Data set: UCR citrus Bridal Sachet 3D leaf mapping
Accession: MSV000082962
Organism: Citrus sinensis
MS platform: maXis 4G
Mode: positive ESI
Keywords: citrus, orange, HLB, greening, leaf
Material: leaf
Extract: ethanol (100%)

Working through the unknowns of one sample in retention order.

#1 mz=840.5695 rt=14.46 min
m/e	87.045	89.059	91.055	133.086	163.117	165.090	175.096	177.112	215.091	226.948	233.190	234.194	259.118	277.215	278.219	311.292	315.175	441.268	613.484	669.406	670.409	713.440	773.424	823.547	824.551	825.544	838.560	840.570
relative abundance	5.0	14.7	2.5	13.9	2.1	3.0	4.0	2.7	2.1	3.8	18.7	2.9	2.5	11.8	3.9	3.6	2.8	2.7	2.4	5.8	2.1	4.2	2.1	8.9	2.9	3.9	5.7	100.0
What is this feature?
The ion is C42H82NO15+. This scan alone may not settle the call.
Peak assignments: 87.045: C4H7O2+ | 89.059: C4H9O2+ | 133.086: C6H13O3+ | 165.090: C10H13O2+ | 175.096: C8H15O4+ | 177.112: C8H17O4+ | 215.091: C10H15O5+ | 233.190: C16H25O+ | 259.118: C12H19O6+ | 277.215: C18H29O2+ | 311.292: C20H39O2+ | 315.175: C23H23O+ | 441.268: C20H41O10+ | 613.484: C39H65O5+ | 669.406: C32H61O14+ | 840.570: C42H82NO15+ (precursor)

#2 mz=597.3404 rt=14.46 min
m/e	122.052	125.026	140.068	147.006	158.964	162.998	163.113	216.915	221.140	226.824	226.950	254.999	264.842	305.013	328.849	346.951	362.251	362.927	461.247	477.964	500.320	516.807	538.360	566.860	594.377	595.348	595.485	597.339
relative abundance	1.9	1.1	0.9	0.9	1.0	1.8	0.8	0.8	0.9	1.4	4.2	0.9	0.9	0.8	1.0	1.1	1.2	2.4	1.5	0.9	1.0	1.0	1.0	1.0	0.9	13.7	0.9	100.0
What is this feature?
The ion is C30H54KO9+. Another ion of the same compound would help confirm this.

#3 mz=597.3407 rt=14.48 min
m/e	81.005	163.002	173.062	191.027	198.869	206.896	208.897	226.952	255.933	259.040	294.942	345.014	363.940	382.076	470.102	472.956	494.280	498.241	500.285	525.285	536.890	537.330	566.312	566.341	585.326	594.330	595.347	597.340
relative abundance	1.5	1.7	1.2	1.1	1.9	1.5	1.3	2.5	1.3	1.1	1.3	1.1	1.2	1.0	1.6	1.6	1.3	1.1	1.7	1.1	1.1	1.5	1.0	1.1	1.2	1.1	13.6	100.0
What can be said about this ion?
The ion is C30H54KO9+. Another ion of the same compound would help confirm this.

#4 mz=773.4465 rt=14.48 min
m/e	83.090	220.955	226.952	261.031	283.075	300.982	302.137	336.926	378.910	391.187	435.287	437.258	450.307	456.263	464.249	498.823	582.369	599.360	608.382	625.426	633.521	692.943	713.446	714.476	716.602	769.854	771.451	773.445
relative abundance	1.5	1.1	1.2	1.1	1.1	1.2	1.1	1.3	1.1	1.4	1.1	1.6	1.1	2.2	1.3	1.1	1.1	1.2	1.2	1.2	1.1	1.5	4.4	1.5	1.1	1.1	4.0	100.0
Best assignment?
Tentative composition C41H66NaO12+. This scan alone may not settle the call.
Chance of each structure for C41H66O12 [M+Na]+: alpha-Hederin, CC1OC(OC2C(OC3CCC4(C)C(CCC5(C)C4CC=C4C6CC(C)(C)CCC6(C(=O)O)CCC45C)C3(C)CO)OCC(O)C2O)C(O)C(O)C1O (0.19) | CC1OC(OC2C(OC(=O)C34CCC(C)(C)CC3C3=CCC5C6(C)CCC(O)C(C)(C)C6CCC5(C)C3(C)CC4O)OCC(O)C2O)C(O)C(O)C1O (0.03) | other (0.78)
Peak assignments: 283.075: C20H11O2+ | 599.360: C35H51O8+ | 773.445: C41H66NaO12+ (precursor)

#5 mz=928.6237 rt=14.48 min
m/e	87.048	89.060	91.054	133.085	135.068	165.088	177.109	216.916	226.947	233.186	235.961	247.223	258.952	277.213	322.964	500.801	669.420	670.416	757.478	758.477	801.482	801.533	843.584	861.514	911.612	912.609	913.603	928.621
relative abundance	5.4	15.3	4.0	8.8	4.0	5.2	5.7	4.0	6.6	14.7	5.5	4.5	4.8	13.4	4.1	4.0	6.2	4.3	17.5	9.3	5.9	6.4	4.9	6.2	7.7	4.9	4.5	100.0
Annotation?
Low-mass fragments fit 91.054 C7H7+, 89.060 C4H9O2+. Commonly read as 91.054 (benzyl or tropylium), 89.060 (polyethylene glycol unit), though other structures fit. No formula scored well. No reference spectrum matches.

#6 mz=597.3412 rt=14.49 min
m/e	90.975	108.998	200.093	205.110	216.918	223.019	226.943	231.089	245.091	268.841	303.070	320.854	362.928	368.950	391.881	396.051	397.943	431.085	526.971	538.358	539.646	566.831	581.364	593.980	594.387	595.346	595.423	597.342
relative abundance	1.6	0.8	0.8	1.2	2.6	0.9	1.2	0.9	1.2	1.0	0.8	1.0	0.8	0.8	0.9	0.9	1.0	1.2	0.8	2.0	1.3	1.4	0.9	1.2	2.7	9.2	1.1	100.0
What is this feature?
The ion is C30H54KO9+. Another ion of the same compound would help confirm this.

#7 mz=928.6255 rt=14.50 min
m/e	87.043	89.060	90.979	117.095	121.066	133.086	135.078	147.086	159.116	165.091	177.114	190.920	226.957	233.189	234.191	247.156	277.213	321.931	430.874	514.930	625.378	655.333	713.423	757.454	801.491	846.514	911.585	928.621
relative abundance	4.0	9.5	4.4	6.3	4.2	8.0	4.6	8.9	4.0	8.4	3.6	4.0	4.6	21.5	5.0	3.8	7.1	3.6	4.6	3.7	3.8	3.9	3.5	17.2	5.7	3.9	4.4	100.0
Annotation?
Low-mass fragments fit 89.060 C4H9O2+, 87.043 C4H7O2+. Commonly read as 89.060 (polyethylene glycol unit), though other structures fit. No formula scored well. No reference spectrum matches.

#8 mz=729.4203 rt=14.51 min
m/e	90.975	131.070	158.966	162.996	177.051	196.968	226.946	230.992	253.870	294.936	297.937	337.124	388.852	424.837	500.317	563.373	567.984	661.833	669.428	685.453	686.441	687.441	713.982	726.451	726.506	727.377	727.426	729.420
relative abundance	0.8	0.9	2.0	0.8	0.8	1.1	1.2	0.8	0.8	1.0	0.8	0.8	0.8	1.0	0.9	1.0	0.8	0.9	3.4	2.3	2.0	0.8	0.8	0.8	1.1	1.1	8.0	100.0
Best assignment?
Tentative composition C39H62NaO11+. This scan alone may not settle the call.

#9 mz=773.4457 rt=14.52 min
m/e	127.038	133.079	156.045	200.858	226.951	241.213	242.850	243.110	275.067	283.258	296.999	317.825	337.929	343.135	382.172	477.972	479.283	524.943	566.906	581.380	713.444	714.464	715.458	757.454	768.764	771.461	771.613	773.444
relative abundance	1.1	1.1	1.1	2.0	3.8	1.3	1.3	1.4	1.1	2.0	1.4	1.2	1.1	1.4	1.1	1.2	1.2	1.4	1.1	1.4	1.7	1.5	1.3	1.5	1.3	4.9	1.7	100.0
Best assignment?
Tentative composition C41H66NaO12+. This scan alone may not settle the call.

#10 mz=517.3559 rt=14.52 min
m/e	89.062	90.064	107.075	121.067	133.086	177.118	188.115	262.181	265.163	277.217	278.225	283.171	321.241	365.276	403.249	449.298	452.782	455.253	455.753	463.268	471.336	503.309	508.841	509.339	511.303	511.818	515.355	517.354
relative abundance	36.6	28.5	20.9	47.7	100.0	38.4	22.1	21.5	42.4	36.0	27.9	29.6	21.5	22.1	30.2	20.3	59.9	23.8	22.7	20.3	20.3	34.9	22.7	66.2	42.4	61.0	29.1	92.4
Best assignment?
Tentative composition C28H51O8+. What was isolated is the M+2 isotope of that ion.

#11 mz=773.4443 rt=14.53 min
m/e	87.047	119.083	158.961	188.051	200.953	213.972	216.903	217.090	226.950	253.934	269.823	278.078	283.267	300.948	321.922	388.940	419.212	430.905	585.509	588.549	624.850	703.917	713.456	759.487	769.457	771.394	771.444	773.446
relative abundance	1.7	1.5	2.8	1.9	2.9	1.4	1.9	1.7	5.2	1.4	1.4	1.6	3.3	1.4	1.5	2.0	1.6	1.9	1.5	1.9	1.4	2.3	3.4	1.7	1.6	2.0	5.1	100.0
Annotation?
Tentative composition C41H66NaO12+. This scan alone may not settle the call.

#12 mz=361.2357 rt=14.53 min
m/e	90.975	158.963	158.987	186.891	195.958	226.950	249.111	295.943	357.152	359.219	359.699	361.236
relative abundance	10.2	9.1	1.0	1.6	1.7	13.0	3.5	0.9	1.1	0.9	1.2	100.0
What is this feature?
Tentative composition C20H34NaO4+. This scan alone may not settle the call.

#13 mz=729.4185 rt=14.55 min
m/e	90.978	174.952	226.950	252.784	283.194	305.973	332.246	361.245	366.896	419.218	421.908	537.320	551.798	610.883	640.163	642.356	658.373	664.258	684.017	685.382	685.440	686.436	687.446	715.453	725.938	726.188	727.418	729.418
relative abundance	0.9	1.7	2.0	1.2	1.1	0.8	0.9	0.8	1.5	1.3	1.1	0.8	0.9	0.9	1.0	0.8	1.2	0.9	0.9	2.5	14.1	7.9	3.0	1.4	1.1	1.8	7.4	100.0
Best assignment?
Tentative composition C39H62NaO11+. This scan alone may not settle the call.

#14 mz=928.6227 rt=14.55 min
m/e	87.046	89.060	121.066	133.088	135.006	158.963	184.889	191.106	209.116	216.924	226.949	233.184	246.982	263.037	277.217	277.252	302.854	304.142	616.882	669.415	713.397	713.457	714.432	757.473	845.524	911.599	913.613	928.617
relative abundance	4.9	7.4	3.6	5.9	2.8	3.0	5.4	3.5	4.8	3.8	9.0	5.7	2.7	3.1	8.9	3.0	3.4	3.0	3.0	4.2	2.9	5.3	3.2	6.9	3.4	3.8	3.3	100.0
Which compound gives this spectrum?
Losses from the precursor: NH3 to 911.599. Low-mass fragments fit 89.060 C4H9O2+. Commonly read as 89.060 (polyethylene glycol unit), though other structures fit. No formula scored well. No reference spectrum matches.

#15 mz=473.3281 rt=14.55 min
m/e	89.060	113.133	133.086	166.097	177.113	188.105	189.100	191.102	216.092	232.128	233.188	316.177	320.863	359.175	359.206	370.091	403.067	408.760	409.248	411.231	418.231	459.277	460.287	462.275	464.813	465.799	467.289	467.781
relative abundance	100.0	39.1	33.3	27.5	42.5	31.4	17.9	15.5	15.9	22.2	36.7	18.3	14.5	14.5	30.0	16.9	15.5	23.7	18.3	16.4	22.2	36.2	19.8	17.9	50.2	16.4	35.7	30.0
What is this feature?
Low-mass fragments fit 113.133 C8H17+, 89.060 C4H9O2+. Commonly read as 89.060 (polyethylene glycol unit), though other structures fit. No formula scored well. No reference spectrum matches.
